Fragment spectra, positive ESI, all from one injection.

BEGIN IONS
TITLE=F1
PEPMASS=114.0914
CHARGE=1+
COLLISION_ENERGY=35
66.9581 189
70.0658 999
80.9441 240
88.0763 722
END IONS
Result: Main product ions: 88.0763 C4H10NO+, 70.0658 C4H8N+. Ion C6H12NO+, likely [M+H]+ of C6H11NO; structure open. Estimated probability 0.76. Retention time: 1140 s.
Candidates for C6H11NO [M+H]+, with the chance of each: 0.26 2,4,5-trimethyl-2,5-dihydro-1,3-oxazole, CC1=NC(C)OC1C; 0.74 not listed

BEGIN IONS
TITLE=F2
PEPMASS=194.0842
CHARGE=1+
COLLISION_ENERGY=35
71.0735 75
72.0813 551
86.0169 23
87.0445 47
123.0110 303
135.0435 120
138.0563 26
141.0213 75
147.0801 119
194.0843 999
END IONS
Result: Ion formula probably C7H16NO3S+. Estimated probability 0.77. Retention time: 1107 s.

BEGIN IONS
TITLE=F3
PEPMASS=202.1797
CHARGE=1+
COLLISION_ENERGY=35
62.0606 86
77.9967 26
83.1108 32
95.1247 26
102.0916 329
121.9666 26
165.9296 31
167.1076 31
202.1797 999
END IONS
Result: Likely 4-Hydroxy-1-(2-hydroxyethyl)-2,2,6,6-tetramethylpiperidine, CC1(C)CC(O)CC(C)(C)N1CCO (C11H23NO2, [M+H]+). Estimated probability 0.75. Retention time: 1140 s.
Candidates for C11H23NO2 [M+H]+, with the chance of each: 0.75 4-Hydroxy-1-(2-hydroxyethyl)-2,2,6,6-tetramethylpiperidine, CC1(C)CC(O)CC(C)(C)N1CCO; 0.25 not listed

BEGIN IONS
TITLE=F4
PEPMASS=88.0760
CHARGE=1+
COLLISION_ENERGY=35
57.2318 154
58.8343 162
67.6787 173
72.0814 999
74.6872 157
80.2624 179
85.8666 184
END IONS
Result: The ion is C4H10NO+. A better scan would help confirm this. Much of the strong signal is not assigned to this ion. Retention time: 1143 s.

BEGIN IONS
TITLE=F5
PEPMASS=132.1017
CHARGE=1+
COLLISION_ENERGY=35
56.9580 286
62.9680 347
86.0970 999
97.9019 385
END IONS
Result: Precursor loses CH2O2 to 86.0970. Ion C6H14NO2+, likely [M+H]+ of C6H13NO2; structure open. Much of the strong signal is not assigned to this ion. Retention time: 1129 s.

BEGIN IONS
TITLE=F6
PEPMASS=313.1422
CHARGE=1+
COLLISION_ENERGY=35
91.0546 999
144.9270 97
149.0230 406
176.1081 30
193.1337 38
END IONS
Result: [M+H]+ of C19H20O4; probably Benzyl butyl phthalate, CCCCOC(=O)c1ccccc1C(=O)OCc1ccccc1 or a near isomer. Likely class: Benzene and substituted derivatives. Estimated probability 0.86. Retention time: 1147 s.
Candidates for C19H20O4 [M+H]+, with the chance of each: 0.86 Benzyl butyl phthalate, CCCCOC(=O)c1ccccc1C(=O)OCc1ccccc1; 0.14 not listed

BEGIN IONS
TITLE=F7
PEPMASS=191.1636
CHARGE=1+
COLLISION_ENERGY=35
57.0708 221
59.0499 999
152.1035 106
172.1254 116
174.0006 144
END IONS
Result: Assigned ions: 59.0499 C3H7O+, 57.0708 C4H9+. Ion C10H23O3+, likely [M+H]+ of C10H22O3; structure open. Estimated probability 0.81. Retention time: 1136 s.
Candidates for C10H22O3 [M+H]+, with the chance of each: 0.11 3-(3-butoxypropoxy)propan-1-ol, CCCCOCCCOCCCO (in silico); 0.03 3-[3-(2-methylpropoxy)propoxy]propan-1-ol, CC(C)COCCCOCCCO; 0.86 not listed

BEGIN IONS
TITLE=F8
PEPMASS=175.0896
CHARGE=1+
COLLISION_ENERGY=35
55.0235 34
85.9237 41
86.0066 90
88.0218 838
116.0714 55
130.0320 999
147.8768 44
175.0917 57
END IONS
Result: Precursor loses C2H7N to 130.0320. [M+H]+ of C7H14N2OS; best candidate, uncertain: N,N-dimethylmorpholine-4-carbothioamide, CN(C)C(=S)N1CCOCC1. Estimated probability 0.58. Retention time: 1111 s.
Candidates for C7H14N2OS [M+H]+, with the chance of each: 0.58 N,N-dimethylmorpholine-4-carbothioamide, CN(C)C(=S)N1CCOCC1; 0.42 not listed

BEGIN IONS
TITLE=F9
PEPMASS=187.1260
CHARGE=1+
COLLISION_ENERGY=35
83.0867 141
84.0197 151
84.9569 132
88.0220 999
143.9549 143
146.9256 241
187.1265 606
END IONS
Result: Fragments with one fitting formula: 83.0867 C6H11+. No formula scored well. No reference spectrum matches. Retention time: 1125 s.

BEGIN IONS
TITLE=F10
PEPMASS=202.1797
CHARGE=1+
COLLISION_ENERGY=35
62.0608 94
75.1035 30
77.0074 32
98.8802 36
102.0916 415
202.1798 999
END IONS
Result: Likely 4-Hydroxy-1-(2-hydroxyethyl)-2,2,6,6-tetramethylpiperidine, CC1(C)CC(O)CC(C)(C)N1CCO (C11H23NO2, [M+H]+). Estimated probability 0.77. Retention time: 1118 s.
Candidates for C11H23NO2 [M+H]+, with the chance of each: 0.77 4-Hydroxy-1-(2-hydroxyethyl)-2,2,6,6-tetramethylpiperidine, CC1(C)CC(O)CC(C)(C)N1CCO; 0.23 not listed

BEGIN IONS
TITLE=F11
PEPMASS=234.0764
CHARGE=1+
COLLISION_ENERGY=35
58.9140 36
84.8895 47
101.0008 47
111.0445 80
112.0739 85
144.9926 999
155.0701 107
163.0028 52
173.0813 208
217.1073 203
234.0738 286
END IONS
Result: Assigned ions: 144.9926 C3H6NaO3S+, 112.0739 C4H11NNaO+. [M+Na]+ of C7H17NO4S; best candidate, uncertain: C[N+](C)(CCO)CCCS(=O)(=O)[O-]. Estimated probability 0.59. Retention time: 1107 s.
Candidates for C7H17NO4S [M+Na]+, with the chance of each: 0.59 C[N+](C)(CCO)CCCS(=O)(=O)[O-]; 0.41 not listed

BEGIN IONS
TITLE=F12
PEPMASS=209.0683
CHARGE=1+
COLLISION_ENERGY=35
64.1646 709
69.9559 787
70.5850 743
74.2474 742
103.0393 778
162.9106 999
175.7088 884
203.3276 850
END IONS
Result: Ion formula probably C8H14KN2O2+. This ion alone may not settle the call. Much of the strong signal is not assigned to this ion. Retention time: 1089 s.

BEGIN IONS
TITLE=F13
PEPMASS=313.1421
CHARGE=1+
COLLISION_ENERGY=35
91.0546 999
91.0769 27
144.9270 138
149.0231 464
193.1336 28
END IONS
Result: [M+H]+ of C19H20O4; probably Benzyl butyl phthalate, CCCCOC(=O)c1ccccc1C(=O)OCc1ccccc1 or a near isomer. Likely class: Benzene and substituted derivatives. Estimated probability 0.86. Retention time: 1100 s.
Candidates for C19H20O4 [M+H]+, with the chance of each: 0.86 Benzyl butyl phthalate, CCCCOC(=O)c1ccccc1C(=O)OCc1ccccc1; 0.14 not listed

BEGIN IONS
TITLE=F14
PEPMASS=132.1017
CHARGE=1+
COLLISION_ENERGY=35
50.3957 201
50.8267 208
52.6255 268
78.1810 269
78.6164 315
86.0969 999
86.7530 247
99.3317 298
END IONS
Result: Precursor loses CH2O2 to 86.0969. The ion is C6H14NO2+. A better scan would help confirm this. Much of the strong signal is not assigned to this ion. Retention time: 1104 s.

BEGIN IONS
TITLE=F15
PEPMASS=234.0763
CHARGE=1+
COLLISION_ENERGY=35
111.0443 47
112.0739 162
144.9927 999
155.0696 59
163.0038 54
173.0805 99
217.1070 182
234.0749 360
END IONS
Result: [M+Na]+ of C7H17NO4S; best candidate, uncertain: C[N+](C)(CCO)CCCS(=O)(=O)[O-]. Estimated probability 0.59. Retention time: 1132 s.
Candidates for C7H17NO4S [M+Na]+, with the chance of each: 0.59 C[N+](C)(CCO)CCCS(=O)(=O)[O-]; 0.41 not listed

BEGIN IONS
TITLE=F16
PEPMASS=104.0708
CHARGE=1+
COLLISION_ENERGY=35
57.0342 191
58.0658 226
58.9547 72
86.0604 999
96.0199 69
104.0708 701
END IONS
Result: Precursor loses H2O to 86.0604, CH2O2 to 58.0658. Main product ions: 86.0604 C4H8NO+, 58.0658 C3H8N+, 57.0342 C3H5O+. [M+H]+ of C4H9NO2; best candidate, uncertain: 3-aminoisobutanoic acid, CC(CN)C(=O)O. Estimated probability 0.62. Retention time: 1096 s.
Candidates for C4H9NO2 [M+H]+, with the chance of each: 0.62 3-aminoisobutanoic acid, CC(CN)C(=O)O; 0.38 not listed

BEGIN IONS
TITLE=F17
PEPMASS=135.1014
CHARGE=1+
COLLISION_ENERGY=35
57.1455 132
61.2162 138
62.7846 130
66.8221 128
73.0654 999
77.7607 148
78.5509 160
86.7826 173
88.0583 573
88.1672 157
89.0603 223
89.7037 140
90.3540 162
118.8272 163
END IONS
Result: Ion C6H15O3+, likely [M+H]+ of C6H14O3; structure open. Much of the strong signal is not assigned to this ion. Retention time: 1111 s.

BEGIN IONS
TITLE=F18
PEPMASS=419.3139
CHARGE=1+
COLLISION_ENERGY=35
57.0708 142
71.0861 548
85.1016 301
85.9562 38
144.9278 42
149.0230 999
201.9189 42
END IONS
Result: Fragments with one fitting formula: 85.1016 C6H13+, 71.0861 C5H11+, 57.0708 C4H9+. Tentative formulas, best first: C26H43O4+, score 0.89. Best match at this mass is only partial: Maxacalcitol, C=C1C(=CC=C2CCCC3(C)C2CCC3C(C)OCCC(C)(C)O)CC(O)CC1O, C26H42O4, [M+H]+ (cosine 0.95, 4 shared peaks). Retention time: 1097 s.

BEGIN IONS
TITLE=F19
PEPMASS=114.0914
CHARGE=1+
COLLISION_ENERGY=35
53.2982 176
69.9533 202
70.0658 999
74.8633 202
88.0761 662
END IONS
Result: Ion formula probably C6H12NO+. Estimated probability 0.68. Retention time: 1093 s.

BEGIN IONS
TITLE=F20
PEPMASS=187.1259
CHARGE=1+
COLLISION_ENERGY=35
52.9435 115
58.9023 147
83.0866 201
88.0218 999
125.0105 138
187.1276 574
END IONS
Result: Fragments with one fitting formula: 83.0866 C6H11+. No formula scored well. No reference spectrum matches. Retention time: 1089 s.

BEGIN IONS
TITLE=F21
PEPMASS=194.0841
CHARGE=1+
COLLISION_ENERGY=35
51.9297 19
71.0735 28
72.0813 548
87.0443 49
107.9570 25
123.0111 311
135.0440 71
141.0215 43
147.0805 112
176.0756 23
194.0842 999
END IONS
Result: Peaks explained: 123.0111 C3H7O3S+, 72.0813 C4H10N+. Ion formula probably C7H16NO3S+. Estimated probability 0.77. Retention time: 1133 s.

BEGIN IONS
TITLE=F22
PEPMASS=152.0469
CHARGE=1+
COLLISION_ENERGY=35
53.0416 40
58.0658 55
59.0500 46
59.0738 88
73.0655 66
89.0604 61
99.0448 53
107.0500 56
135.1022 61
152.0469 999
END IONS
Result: The ion is C6H11KNO+. This ion alone may not settle the call. Retention time: 1093 s.

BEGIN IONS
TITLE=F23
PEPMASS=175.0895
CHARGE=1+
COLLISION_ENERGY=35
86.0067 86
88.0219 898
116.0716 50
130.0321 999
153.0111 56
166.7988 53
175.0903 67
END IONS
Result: Precursor loses C2H7N to 130.0321. [M+H]+ of C7H14N2OS; best candidate, uncertain: N,N-dimethylmorpholine-4-carbothioamide, CN(C)C(=S)N1CCOCC1. Estimated probability 0.59. Retention time: 1136 s.
Candidates for C7H14N2OS [M+H]+, with the chance of each: 0.59 N,N-dimethylmorpholine-4-carbothioamide, CN(C)C(=S)N1CCOCC1; 0.41 not listed

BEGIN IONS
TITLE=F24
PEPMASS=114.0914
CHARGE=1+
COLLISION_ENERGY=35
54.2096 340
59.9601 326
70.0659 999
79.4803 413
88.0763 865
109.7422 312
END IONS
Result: Ion formula probably C6H12NO+. Estimated probability 0.68. Retention time: 1114 s.

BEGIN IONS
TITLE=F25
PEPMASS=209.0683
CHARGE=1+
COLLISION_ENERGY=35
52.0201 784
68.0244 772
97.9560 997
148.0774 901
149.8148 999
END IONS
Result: Ion formula probably C8H14KN2O2+. This ion alone may not settle the call. Much of the strong signal is not assigned to this ion. Retention time: 1143 s.

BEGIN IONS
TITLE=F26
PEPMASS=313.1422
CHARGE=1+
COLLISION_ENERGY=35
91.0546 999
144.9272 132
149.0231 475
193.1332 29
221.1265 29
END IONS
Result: [M+H]+ of C19H20O4; probably Benzyl butyl phthalate, CCCCOC(=O)c1ccccc1C(=O)OCc1ccccc1 or a near isomer. Estimated probability 0.85. Retention time: 1125 s.
Candidates for C19H20O4 [M+H]+, with the chance of each: 0.85 Benzyl butyl phthalate, CCCCOC(=O)c1ccccc1C(=O)OCc1ccccc1; 0.15 not listed

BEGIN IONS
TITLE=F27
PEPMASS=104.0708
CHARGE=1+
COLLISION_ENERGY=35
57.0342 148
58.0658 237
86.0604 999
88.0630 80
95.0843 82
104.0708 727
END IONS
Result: Precursor loses H2O to 86.0604, CH2O2 to 58.0658. [M+H]+ of C4H9NO2; best candidate, uncertain: 3-aminoisobutanoic acid, CC(CN)C(=O)O. Estimated probability 0.62. Retention time: 1140 s.
Candidates for C4H9NO2 [M+H]+, with the chance of each: 0.62 3-aminoisobutanoic acid, CC(CN)C(=O)O; 0.38 not listed

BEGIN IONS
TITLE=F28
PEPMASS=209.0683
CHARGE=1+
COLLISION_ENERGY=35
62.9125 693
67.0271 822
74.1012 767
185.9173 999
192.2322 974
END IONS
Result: Ion formula probably C8H14KN2O2+. This ion alone may not settle the call. Much of the strong signal is not assigned to this ion. Retention time: 1115 s.

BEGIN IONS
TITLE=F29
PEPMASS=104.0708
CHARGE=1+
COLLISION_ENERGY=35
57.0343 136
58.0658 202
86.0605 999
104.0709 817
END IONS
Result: Precursor loses H2O to 86.0605, CH2O2 to 58.0658. Fragment formulas: 86.0605 C4H8NO+, 58.0658 C3H8N+, 57.0343 C3H5O+. [M+H]+ of C4H9NO2; best candidate, uncertain: 3-aminoisobutanoic acid, CC(CN)C(=O)O. Estimated probability 0.62. Retention time: 1118 s.
Candidates for C4H9NO2 [M+H]+, with the chance of each: 0.62 3-aminoisobutanoic acid, CC(CN)C(=O)O; 0.38 not listed

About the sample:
Organism or sample type: Mus musculus
Instrument: Thermo Q Exactive Orbitrap
Study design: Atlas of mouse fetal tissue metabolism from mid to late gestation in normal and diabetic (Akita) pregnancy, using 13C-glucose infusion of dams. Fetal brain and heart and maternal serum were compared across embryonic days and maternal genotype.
Material: maternal serum
Treatment: 13C-glucose infusion of dam for 3 hours
Health: normal pregnancy (euglycemic)
Genotype: wild type dam
Time: embryonic day 10
Project: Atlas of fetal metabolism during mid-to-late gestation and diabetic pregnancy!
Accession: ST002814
